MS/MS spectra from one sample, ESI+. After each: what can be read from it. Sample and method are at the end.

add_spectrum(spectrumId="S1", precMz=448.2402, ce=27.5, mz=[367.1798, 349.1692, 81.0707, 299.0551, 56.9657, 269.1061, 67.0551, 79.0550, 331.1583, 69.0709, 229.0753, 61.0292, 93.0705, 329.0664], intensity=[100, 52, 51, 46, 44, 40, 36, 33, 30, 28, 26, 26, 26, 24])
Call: Fragments with one fitting formula: 93.0705 C7H9+.

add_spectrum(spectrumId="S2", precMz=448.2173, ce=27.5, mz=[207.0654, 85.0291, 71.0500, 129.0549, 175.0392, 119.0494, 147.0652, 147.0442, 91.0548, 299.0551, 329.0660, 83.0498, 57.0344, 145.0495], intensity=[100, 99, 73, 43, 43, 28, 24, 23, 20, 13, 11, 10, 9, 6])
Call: [M+NH4]+ of C20H30O10; a weak lead is 2-Phenylethyl D-rutinoside, CC1OC(OCC2OC(OCCc3ccccc3)C(O)C(O)C2O)C(O)C(O)C1O or something close to it. Estimated probability 0.55.
Peaks: 57.0344 C3H5O+; 71.0500 C4H7O+; 83.0498 C5H7O+; 85.0291 C4H5O2+; 91.0548 C7H7+; 119.0494 C8H7O+; 129.0549 C6H9O3+; 145.0495 C6H9O4+; 147.0442 C9H7O2+; 147.0652 C6H11O4+; 175.0392 C10H7O3+; 207.0654 C11H11O4+

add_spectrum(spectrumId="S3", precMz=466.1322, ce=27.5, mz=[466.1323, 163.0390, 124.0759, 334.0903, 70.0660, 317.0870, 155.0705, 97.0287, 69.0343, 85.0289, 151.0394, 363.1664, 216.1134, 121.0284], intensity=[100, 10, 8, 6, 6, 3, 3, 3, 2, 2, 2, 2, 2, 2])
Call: Precursor loses C5H8O4 to 334.0903. Fragments with one fitting formula: 155.0705 C8H11O3+, 124.0759 C7H10NO+, 121.0284 C7H5O2+, 97.0287 C5H5O2+, 85.0289 C4H5O2+.

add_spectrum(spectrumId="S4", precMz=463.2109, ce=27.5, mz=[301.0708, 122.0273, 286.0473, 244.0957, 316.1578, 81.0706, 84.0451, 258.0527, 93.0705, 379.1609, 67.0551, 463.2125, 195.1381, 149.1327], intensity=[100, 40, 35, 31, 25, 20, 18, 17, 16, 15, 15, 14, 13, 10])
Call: Fragments with one fitting formula: 149.1327 C11H17+, 93.0705 C7H9+.

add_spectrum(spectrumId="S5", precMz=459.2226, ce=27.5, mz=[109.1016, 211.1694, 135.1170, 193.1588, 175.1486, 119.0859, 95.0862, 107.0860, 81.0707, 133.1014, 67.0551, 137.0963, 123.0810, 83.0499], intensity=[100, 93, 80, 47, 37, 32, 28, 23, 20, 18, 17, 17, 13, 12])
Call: [M+H]+ of C22H34O10; a weak lead is CC1=CC(=O)CC(C)(C)C1CCC(C)OC1OC(COC(=O)CC(=O)O)C(O)C(O)C1O or something close to it. Class: Fatty Acyls. Estimated probability 0.68.
Peaks: 67.0551 C5H7+; 81.0707 C6H9+; 83.0499 C5H7O+; 95.0862 C7H11+; 107.0860 C8H11+; 109.1016 C8H13+; 119.0859 C9H11+; 123.0810 C8H11O+; 133.1014 C10H13+; 135.1170 C10H15+; 137.0963 C9H13O+; 175.1486 C13H19+; 193.1588 C13H21O+; 211.1694 C13H23O2+
Chance of each structure for C22H34O10 [M+H]+: CC1=CC(=O)CC(C)(C)C1CCC(C)OC1OC(COC(=O)CC(=O)O)C(O)C(O)C1O: 68%; other: 32%

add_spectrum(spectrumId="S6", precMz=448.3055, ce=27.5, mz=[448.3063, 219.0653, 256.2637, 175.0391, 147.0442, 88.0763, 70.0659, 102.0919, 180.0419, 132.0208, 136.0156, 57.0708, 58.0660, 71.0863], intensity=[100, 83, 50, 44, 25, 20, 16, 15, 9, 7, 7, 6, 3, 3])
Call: Tentative composition C26H42NO5+. Estimated probability 0.51.
Peaks: 57.0708 C4H9+; 70.0659 C4H8N+; 88.0763 C4H10NO+; 102.0919 C5H12NO+; 147.0442 C9H7O2+; 175.0391 C10H7O3+; 180.0419 C9H8O4+•; 219.0653 C12H11O4+; 256.2637 C16H34NO+; 448.3063 precursor

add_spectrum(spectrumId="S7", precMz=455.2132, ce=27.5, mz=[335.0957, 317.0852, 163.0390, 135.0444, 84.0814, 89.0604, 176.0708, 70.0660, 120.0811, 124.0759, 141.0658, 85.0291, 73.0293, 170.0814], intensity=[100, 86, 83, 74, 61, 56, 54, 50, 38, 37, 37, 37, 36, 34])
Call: Fragments with one fitting formula: 170.0814 C8H12NO3+, 141.0658 C6H9N2O2+, 124.0759 C7H10NO+, 120.0811 C8H10N+, 85.0291 C4H5O2+, 84.0814 C5H10N+.

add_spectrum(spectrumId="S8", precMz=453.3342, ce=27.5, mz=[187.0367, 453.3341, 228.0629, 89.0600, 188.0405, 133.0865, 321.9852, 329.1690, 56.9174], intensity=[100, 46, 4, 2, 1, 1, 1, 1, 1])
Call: Ranked ion formulas (unconfirmed): C23H50O6P+ (77% of fragment height). If right, neutral C23H49O6P, [M+H]+.

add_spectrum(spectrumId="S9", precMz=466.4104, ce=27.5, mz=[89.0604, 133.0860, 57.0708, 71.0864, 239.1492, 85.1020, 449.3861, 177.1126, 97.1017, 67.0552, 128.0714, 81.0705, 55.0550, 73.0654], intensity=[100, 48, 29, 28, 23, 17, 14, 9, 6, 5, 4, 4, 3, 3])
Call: [M+NH4]+ of C25H52O6; a weak lead is CCCCCCCCCCCCCCCOCCOCCOCCOCCOCCO or something close to it. Class: Organooxygen compounds. Estimated probability 0.56.
Peaks: 57.0708 C4H9+; 67.0552 C5H7+; 71.0864 C5H11+; 85.1020 C6H13+; 97.1017 C7H13+; 239.1492 C10H23O6+
Chance of each structure for C25H52O6 [M+NH4]+: CCCCCCCCCCCCCCCOCCOCCOCCOCCOCCO: 56%; other: 44%

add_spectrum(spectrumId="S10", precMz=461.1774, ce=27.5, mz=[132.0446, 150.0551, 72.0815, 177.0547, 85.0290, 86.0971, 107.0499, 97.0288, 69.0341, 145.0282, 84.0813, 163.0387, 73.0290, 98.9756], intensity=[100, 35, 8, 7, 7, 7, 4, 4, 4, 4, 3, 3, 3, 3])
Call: Tentative composition C19H29N2O11+. Estimated probability 0.57.
Peaks: 72.0815 C4H10N+; 85.0290 C4H5O2+; 86.0971 C5H12N+; 97.0288 C5H5O2+; 107.0499 C7H7O+; 132.0446 C8H6NO+; 150.0551 C8H8NO2+; 177.0547 C10H9O3+

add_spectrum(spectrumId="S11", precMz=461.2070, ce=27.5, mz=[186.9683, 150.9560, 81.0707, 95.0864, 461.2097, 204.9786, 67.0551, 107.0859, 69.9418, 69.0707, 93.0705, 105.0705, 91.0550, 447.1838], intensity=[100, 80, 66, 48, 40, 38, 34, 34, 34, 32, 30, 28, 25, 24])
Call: Fragments with one fitting formula: 107.0859 C8H11+, 105.0705 C8H9+, 93.0705 C7H9+.

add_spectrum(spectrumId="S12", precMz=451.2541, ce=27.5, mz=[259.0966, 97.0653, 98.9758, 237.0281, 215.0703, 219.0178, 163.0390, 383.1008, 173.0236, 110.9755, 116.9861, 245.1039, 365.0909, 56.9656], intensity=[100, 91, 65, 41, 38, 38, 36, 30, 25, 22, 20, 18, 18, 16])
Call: Tentative composition C21H39O10+. Much of the strong signal is not assigned to this ion.

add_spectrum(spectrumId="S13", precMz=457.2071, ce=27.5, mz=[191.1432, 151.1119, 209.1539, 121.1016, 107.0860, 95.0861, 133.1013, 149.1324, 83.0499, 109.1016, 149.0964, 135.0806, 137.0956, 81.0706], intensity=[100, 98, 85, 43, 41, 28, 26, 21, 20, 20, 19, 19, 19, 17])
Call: Ion C22H33O10+, likely [M+H]+ of C22H32O10; structure open. Estimated probability 0.90.
Peaks: 81.0706 C6H9+; 83.0499 C5H7O+; 95.0861 C7H11+; 107.0860 C8H11+; 109.1016 C8H13+; 121.1016 C9H13+; 133.1013 C10H13+; 135.0806 C9H11O+; 137.0956 C9H13O+; 149.0964 C10H13O+; 149.1324 C11H17+; 151.1119 C10H15O+; 191.1432 C13H19O+; 209.1539 C13H21O2+
Chance of each structure for C22H32O10 [M+H]+: CC1=CC(=O)CC(C)(C)C1C=CC(C)OC1OC(COC(=O)CC(=O)O)C(O)C(O)C1O (in silico): 14%; other: 86%

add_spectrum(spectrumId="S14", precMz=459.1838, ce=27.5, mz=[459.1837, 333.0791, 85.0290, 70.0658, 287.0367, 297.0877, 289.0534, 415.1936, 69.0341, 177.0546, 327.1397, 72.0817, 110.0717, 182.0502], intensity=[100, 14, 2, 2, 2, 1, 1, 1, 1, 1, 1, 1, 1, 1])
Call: Fragments with one fitting formula: 110.0717 C5H8N3+, 85.0290 C4H5O2+.

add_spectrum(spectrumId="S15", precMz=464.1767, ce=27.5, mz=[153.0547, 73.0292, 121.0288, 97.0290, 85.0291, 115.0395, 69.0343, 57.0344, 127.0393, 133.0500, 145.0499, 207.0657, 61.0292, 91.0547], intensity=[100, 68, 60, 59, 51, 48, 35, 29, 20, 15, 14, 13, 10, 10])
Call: [M+NH4]+ of C19H26O12; a weak lead is Gaultherin, COC(=O)c1ccccc1OC1OC(COC2OCC(O)C(O)C2O)C(O)C(O)C1O or something close to it. Class: Organooxygen compounds. Estimated probability 0.64.
Peaks: 57.0344 C3H5O+; 61.0292 C2H5O2+; 69.0343 C4H5O+; 73.0292 C3H5O2+; 85.0291 C4H5O2+; 91.0547 C7H7+; 97.0290 C5H5O2+; 115.0395 C5H7O3+; 121.0288 C7H5O2+; 127.0393 C6H7O3+; 133.0500 C5H9O4+; 145.0499 C6H9O4+; 153.0547 C8H9O3+; 207.0657 C11H11O4+
Chance of each structure for C19H26O12 [M+NH4]+: Gaultherin, COC(=O)c1ccccc1OC1OC(COC2OCC(O)C(O)C2O)C(O)C(O)C1O: 64%; other: 36%

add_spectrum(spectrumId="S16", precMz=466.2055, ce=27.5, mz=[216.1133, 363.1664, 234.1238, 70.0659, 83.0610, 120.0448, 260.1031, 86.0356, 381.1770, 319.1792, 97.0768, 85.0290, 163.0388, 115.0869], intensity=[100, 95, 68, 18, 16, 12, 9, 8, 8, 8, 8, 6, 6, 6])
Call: Fragments with one fitting formula: 115.0869 C5H11N2O+, 85.0290 C4H5O2+.

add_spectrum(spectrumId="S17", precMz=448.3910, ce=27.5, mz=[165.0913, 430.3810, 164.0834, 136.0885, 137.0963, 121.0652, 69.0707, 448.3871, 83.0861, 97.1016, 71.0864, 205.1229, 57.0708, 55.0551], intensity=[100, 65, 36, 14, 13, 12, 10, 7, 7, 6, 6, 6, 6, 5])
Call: Precursor loses H2O to 430.3810. Ranked ion formulas (unconfirmed): C27H50N3O2+ (78% of fragment height). If right, neutral C27H49N3O2, [M+H]+. Assuming C27H50N3O2+: assigned ions: 430.3810 C27H48N3O+, 205.1229 C13H17O2+, 165.0913 C10H13O2+, 137.0963 C9H13O+, 121.0652 C8H9O+, 97.1016 C7H13+, 83.0861 C6H11+, 71.0864 C5H11+, 69.0707 C5H9+, 57.0708 C4H9+, 55.0551 C4H7+.

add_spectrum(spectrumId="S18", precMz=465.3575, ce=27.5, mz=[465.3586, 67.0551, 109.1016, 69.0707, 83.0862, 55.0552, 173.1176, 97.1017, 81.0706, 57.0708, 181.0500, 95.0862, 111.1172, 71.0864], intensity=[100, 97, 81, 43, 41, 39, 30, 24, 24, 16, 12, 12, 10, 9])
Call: Tentative composition C28H49O5+. Estimated probability 0.81.
Peaks: 55.0552 C4H7+; 57.0708 C4H9+; 67.0551 C5H7+; 69.0707 C5H9+; 71.0864 C5H11+; 81.0706 C6H9+; 83.0862 C6H11+; 95.0862 C7H11+; 97.1017 C7H13+; 109.1016 C8H13+; 111.1172 C8H15+; 173.1176 C9H17O3+; 181.0500 C9H9O4+; 465.3586 precursor

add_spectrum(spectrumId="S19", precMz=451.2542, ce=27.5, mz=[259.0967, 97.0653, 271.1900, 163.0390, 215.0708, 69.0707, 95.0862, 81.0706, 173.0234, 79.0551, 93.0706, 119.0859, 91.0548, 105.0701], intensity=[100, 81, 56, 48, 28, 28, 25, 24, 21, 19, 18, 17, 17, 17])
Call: Ion C21H39O10+, likely [M+H]+ of C21H38O10; structure open. Estimated probability 0.76.
Peaks: 69.0707 C5H9+; 79.0551 C6H7+; 81.0706 C6H9+; 91.0548 C7H7+; 93.0706 C7H9+; 95.0862 C7H11+; 97.0653 C6H9O+; 105.0701 C8H9+; 119.0859 C9H11+; 163.0390 C9H7O3+; 215.0708 C13H11O3+; 271.1900 C15H27O4+

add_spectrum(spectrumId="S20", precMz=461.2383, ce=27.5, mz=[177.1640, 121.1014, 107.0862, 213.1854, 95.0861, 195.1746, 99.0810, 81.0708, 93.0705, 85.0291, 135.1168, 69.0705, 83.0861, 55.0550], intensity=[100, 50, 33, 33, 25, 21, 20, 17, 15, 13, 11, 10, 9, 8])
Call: Ion C22H37O10+, likely [M+H]+ of C22H36O10; structure open. Estimated probability 0.74.
Peaks: 55.0550 C4H7+; 69.0705 C5H9+; 81.0708 C6H9+; 83.0861 C6H11+; 85.0291 C4H5O2+; 93.0705 C7H9+; 95.0861 C7H11+; 99.0810 C6H11O+; 107.0862 C8H11+; 121.1014 C9H13+; 135.1168 C10H15+; 177.1640 C13H21+; 195.1746 C13H23O+; 213.1854 C13H25O2+

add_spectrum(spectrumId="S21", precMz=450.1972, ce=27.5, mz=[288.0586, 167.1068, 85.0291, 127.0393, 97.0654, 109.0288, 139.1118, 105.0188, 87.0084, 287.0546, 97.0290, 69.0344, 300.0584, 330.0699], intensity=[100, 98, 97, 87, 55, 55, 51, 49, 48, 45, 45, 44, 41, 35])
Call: Ion C19H32NO11+, likely [M+NH4]+ of C19H28O11; structure open. Estimated probability 0.96.
Peaks: 69.0344 C4H5O+; 85.0291 C4H5O2+; 87.0084 C3H3O3+; 97.0290 C5H5O2+; 97.0654 C6H9O+; 105.0188 C3H5O4+; 109.0288 C6H5O2+; 127.0393 C6H7O3+; 139.1118 C9H15O+; 167.1068 C10H15O2+

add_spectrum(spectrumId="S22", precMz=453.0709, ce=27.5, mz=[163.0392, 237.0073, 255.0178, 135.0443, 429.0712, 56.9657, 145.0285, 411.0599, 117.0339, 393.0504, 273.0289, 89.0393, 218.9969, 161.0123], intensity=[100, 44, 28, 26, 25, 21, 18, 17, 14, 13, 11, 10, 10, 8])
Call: Reads as calcium adduct ion (CaC18H21O11+). Estimated probability 0.68.

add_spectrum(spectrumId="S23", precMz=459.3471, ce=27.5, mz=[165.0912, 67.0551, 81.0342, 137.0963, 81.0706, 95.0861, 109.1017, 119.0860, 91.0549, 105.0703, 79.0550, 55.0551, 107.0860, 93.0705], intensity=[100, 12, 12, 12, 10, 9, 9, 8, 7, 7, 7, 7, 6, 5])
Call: Tentative composition C29H47O4+. This spectrum alone may not be enough to confirm it. Estimated probability 0.73.
Peaks: 55.0551 C4H7+; 67.0551 C5H7+; 79.0550 C6H7+; 81.0342 C5H5O+; 81.0706 C6H9+; 91.0549 C7H7+; 93.0705 C7H9+; 95.0861 C7H11+; 105.0703 C8H9+; 107.0860 C8H11+; 109.1017 C8H13+; 119.0860 C9H11+; 137.0963 C9H13O+; 165.0912 C10H13O2+

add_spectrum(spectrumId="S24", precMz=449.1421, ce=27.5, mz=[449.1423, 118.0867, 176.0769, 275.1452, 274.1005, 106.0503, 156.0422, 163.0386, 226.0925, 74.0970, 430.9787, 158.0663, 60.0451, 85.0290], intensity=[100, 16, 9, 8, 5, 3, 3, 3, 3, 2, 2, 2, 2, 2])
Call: Fragments with one fitting formula: 118.0867 C5H12NO2+, 106.0503 C3H8NO3+, 85.0290 C4H5O2+, 74.0970 C4H12N+.

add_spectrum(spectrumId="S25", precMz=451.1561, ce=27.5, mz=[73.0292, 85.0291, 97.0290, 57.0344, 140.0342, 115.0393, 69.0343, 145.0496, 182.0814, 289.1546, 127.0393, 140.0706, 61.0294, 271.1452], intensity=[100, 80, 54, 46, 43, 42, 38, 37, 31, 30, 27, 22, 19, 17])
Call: [M+NH4]+ of C17H23NO12; a weak lead is O=[N+]([O-])c1ccc(OC2OC(COC3OCC(O)C(O)C3O)C(O)C(O)C2O)cc1 or something close to it. Estimated probability 0.52.
Peaks: 57.0344 C3H5O+; 61.0294 C2H5O2+; 69.0343 C4H5O+; 73.0292 C3H5O2+; 85.0291 C4H5O2+; 97.0290 C5H5O2+; 115.0393 C5H7O3+; 127.0393 C6H7O3+; 140.0342 C6H6NO3+; 140.0706 C7H10NO2+; 145.0496 C6H9O4+; 182.0814 C9H12NO3+; 271.1452 C16H19N2O2+
Chance of each structure for C17H23NO12 [M+NH4]+: O=[N+]([O-])c1ccc(OC2OC(COC3OCC(O)C(O)C3O)C(O)C(O)C2O)cc1: 32%; other: 68%

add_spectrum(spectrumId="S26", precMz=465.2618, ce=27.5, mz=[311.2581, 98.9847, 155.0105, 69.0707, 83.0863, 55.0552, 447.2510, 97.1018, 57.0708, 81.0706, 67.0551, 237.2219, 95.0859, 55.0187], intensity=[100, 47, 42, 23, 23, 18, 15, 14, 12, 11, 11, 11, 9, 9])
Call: Probably LPG 16:1, C22H43O9P, as [M+H-H2O]+. Estimated probability 0.70.
Peaks: 55.0187 C3H3O+; 55.0552 C4H7+; 57.0708 C4H9+; 67.0551 C5H7+; 69.0707 C5H9+; 81.0706 C6H9+; 83.0863 C6H11+; 95.0859 C7H11+; 97.1018 C7H13+; 98.9847 H4O4P+; 155.0105 C3H8O5P+; 237.2219 C16H29O+; 311.2581 C19H35O3+; 447.2510 C22H40O7P+ loss of H2O

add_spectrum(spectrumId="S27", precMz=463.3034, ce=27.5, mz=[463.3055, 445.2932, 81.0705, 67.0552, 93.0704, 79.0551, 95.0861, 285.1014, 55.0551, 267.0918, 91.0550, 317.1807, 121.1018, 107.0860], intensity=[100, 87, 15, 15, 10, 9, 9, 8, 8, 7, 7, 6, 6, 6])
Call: Ion C25H44NaO6+, likely [M+Na]+ of C25H44O6; structure open. Estimated probability 0.75.
Peaks: 55.0551 C4H7+; 67.0552 C5H7+; 79.0551 C6H7+; 81.0705 C6H9+; 91.0550 C7H7+; 93.0704 C7H9+; 95.0861 C7H11+; 107.0860 C8H11+; 121.1018 C9H13+; 445.2932 C25H42NaO5+ loss of H2O; 463.3055 precursor

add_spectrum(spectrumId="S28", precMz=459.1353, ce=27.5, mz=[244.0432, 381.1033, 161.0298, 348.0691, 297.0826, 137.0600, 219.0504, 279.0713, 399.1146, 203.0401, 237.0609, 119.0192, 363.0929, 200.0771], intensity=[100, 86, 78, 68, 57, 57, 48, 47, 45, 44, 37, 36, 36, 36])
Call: Precursor loses C2H4O2 to 399.1146, C6H10O5 to 297.0826, C6H12O6 to 279.0713. Fragments with one fitting formula: 137.0600 C8H9O2+.

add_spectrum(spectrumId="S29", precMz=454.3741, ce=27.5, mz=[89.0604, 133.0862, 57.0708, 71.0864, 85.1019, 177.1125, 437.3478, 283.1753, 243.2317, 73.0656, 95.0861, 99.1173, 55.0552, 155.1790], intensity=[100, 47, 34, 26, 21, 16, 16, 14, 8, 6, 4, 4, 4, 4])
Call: [M+NH4]+ of C23H48O7; a weak lead is CCCCCCCCCCCOCCOCCOCCOCCOCCOCCO or something close to it. Class: Organooxygen compounds. Estimated probability 0.63.
Peaks: 55.0552 C4H7+; 57.0708 C4H9+; 71.0864 C5H11+; 73.0656 C4H9O+; 85.1019 C6H13+; 89.0604 C4H9O2+; 95.0861 C7H11+; 99.1173 C7H15+; 133.0862 C6H13O3+; 155.1790 C11H23+; 177.1125 C8H17O4+; 243.2317 C15H31O2+; 283.1753 C12H27O7+; 437.3478 C23H49O7+ loss of NH3
Chance of each structure for C23H48O7 [M+NH4]+: CCCCCCCCCCCOCCOCCOCCOCCOCCOCCO: 63%; other: 37%

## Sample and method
Species named by the depositors: Phyllostachys edulis
Instrument: Q Exactive
Study: Reference metabolome of Phyllostachys edulis, several tissues, redundant spectra removed
